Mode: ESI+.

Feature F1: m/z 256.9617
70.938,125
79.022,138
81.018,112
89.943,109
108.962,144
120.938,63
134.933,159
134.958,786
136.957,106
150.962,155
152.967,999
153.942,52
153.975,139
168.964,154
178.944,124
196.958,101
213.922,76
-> Reads as inorganic or metal-containing ion. A better scan would help confirm this. Confidence 0.63. Retention 8.0 min.

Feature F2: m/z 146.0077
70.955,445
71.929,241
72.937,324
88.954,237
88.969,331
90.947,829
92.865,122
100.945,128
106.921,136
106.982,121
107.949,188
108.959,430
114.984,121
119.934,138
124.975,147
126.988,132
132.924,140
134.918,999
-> Reads as inorganic or metal-containing ion. A better scan would help confirm this. Confidence 0.74. Retention 7.9 min.

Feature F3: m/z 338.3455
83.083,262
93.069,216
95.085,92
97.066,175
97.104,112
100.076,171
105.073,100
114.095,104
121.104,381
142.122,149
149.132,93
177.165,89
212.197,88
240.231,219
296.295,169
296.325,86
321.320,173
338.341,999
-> Tentative composition C22H44NO+. A better scan would help confirm this. Confidence 0.86. Retention 5.2 min.
Peak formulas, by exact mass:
93.069 C7H9+
95.085 C7H11+
97.066 C6H9O+
100.076 C5H10NO+
142.122 C8H16NO+
149.132 C11H17+
177.165 C13H21+
240.231 C15H30NO+
296.295 C19H38NO+
338.341 precursor

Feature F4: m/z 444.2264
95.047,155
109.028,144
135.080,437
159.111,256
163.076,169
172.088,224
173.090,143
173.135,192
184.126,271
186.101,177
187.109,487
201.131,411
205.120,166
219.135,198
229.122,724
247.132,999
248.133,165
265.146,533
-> Tentative composition C21H34NO9+. Confidence 0.80. Retention 2.2 min.
Peak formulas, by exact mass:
95.047 C6H7O+
109.028 C6H5O2+
135.080 C9H11O+
163.076 C10H11O2+
205.120 C13H17O2+
229.122 C15H17O2+
247.132 C15H19O3+

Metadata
Acquired on: Maxis II HD Bruker q-TOF
Run type: standard
Project: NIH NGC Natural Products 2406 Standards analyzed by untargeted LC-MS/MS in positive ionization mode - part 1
